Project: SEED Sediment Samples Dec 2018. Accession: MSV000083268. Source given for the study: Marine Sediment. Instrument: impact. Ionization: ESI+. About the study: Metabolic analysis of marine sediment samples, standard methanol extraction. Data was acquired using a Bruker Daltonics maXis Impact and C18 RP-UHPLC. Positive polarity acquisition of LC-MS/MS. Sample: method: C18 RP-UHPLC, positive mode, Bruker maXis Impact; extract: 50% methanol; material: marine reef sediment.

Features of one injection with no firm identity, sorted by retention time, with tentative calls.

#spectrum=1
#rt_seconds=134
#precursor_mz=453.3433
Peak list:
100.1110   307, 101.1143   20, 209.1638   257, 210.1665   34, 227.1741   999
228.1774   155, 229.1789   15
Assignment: Ion formula C24H45N4O4+; adduct and structure open.

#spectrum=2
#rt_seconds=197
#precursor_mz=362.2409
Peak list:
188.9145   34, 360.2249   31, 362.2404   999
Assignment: Ion formula C18H33N3NaO3+; adduct and structure open. Another ion of the same compound would help confirm this.

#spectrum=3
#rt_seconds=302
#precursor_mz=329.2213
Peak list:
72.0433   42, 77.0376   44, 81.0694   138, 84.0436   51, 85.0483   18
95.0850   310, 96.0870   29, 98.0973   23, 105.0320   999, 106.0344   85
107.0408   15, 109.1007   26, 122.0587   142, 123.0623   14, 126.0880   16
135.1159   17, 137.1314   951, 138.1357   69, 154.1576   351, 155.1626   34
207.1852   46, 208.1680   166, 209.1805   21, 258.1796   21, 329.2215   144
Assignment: Fragments with one fitting formula: 95.0850 C7H11+, 81.0694 C6H9+.

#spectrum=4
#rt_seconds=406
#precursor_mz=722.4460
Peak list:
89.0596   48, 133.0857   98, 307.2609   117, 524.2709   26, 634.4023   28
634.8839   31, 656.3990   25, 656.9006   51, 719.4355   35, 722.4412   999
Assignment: Fragments with one fitting formula: 133.0857 C6H13O3+, 89.0596 C4H9O2+. Possible markers: 133.0857 (polyethylene glycol unit), 89.0596 (polyethylene glycol unit).

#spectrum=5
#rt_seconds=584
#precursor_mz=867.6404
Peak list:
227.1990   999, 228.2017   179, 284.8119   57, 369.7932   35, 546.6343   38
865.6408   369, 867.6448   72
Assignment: Ion formula probably C46H91O14+. Another ion of the same compound would help confirm this.

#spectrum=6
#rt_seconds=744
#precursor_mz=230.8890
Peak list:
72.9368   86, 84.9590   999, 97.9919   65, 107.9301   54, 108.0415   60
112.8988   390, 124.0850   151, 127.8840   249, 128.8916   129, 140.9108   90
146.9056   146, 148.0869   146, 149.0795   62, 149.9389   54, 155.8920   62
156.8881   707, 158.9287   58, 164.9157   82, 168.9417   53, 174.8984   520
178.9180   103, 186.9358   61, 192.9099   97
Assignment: Reads as inorganic or metal-containing ion. (p = 0.80)
